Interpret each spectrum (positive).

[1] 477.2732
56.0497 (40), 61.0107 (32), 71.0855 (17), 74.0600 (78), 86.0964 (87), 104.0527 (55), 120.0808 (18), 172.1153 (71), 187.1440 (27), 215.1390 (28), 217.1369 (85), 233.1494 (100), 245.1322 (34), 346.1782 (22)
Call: Tentatively CCC(C)C(NC(=O)C(N)CCSC)C(=O)NC(C(=O)NC(CC(C)C)C(=O)O)C(C)O or a related isomer (C21H40N4O6S, [M+H]+). Retention 4.4 min.
Annotated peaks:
- m/z 56.0497 C3H6N+
- m/z 61.0107 C2H5S+
- m/z 71.0855 C5H11+
- m/z 74.0600 C3H8NO+
- m/z 86.0964 C5H12N+
- m/z 104.0527 C4H10NS+
- m/z 120.0808 C8H10N+
- m/z 172.1153 C9H18NS+
- m/z 187.1440 C9H19N2O2+
- m/z 215.1390 C10H19N2O3+
- m/z 217.1369 C10H21N2OS+
- m/z 233.1494 C10H21N2O4+
- m/z 346.1782 C15H28N3O4S+

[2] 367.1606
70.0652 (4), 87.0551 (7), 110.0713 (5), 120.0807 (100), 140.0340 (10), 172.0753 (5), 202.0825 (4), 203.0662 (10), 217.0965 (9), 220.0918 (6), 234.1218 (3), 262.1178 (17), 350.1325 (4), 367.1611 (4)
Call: [M+H]+ of C16H22N4O6; probably Phe-Asn-Ser, NC(=O)CC(NC(=O)C(N)Cc1ccccc1)C(=O)NC(CO)C(=O)O or a near isomer. Retention 1.2 min.
Candidates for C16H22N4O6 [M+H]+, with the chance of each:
- 0.78 Phe-Asn-Ser, NC(=O)CC(NC(=O)C(N)Cc1ccccc1)C(=O)NC(CO)C(=O)O
- 0.22 other
Annotated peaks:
- m/z 70.0652 C4H8N+
- m/z 87.0551 C3H7N2O+
- m/z 110.0713 C5H8N3+
- m/z 120.0807 C8H10N+
- m/z 140.0340 C6H6NO3+
- m/z 172.0753 C11H10NO+
- m/z 203.0662 C7H11N2O5+
- m/z 217.0965 C12H13N2O2+
- m/z 220.0918 C7H14N3O5+
- m/z 262.1178 C13H16N3O3+
- m/z 367.1611 precursor

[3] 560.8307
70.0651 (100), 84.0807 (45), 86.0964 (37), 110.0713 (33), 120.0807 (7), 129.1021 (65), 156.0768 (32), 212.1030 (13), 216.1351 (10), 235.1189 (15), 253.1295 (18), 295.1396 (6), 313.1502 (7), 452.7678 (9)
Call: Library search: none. Formula: undetermined. Fragments with one fitting formula: 156.0768 C6H10N3O2+, 129.1021 C6H13N2O+, 120.0807 C8H10N+, 110.0713 C5H8N3+, 86.0964 C5H12N+, 84.0807 C5H10N+, 70.0651 C4H8N+. Retention 3.8 min.

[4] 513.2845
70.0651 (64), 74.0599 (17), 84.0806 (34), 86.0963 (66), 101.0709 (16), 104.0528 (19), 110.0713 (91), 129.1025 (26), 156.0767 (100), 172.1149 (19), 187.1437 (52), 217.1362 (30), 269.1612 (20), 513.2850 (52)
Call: Tentative composition C23H41N6O5S+. Retention 3.6 min.
Annotated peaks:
- m/z 70.0651 C4H8N+
- m/z 74.0599 C3H8NO+
- m/z 84.0806 C5H10N+
- m/z 86.0963 C5H12N+
- m/z 101.0709 C4H9N2O+
- m/z 104.0528 C4H10NS+
- m/z 110.0713 C5H8N3+
- m/z 129.1025 C6H13N2O+
- m/z 156.0767 C6H10N3O2+
- m/z 172.1149 C9H18NS+
- m/z 187.1437 C9H19N2O2+
- m/z 217.1362 C10H21N2OS+
- m/z 269.1612 C12H21N4O3+
- m/z 513.2850 precursor

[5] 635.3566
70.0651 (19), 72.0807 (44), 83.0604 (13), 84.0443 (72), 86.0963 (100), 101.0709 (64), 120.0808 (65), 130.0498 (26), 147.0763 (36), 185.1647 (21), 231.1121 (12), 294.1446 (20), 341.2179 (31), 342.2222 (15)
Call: Ion C30H48N7O8+, likely [M+H]+ of C30H47N7O8; structure open. What was isolated is the M+1 isotope of that ion. Retention 3.8 min.

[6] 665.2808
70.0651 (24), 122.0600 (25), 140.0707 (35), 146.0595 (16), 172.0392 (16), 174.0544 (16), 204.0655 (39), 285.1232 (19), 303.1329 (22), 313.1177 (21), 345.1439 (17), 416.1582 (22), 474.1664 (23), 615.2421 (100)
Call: Ion C34H41N4O10+, likely [M+H]+ of C34H40N4O10; structure open. Likely class: Tetrapyrroles and derivatives. Retention 4.5 min.
Annotated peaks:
- m/z 70.0651 C4H8N+
- m/z 122.0600 C7H8NO+
- m/z 140.0707 C7H10NO2+
- m/z 146.0595 C9H8NO+
- m/z 172.0392 C10H6NO2+
- m/z 174.0544 C10H8NO2+
- m/z 204.0655 C11H10NO3+
- m/z 285.1232 C16H17N2O3+
- m/z 303.1329 C16H19N2O4+
- m/z 313.1177 C17H17N2O4+
- m/z 345.1439 C18H21N2O5+
- m/z 416.1582 C21H24N2O7+•
- m/z 474.1664 C26H24N3O6+

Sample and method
Species: Mus musculus
Acquired on: Q Exactive
Study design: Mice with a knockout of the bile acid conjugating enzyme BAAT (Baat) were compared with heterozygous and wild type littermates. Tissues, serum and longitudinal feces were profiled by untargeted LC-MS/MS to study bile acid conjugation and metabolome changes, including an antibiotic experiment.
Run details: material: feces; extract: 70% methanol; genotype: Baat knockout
Project: BAAT knockout mouse metabolome
Keywords: Mouse, bile acid, BAAT
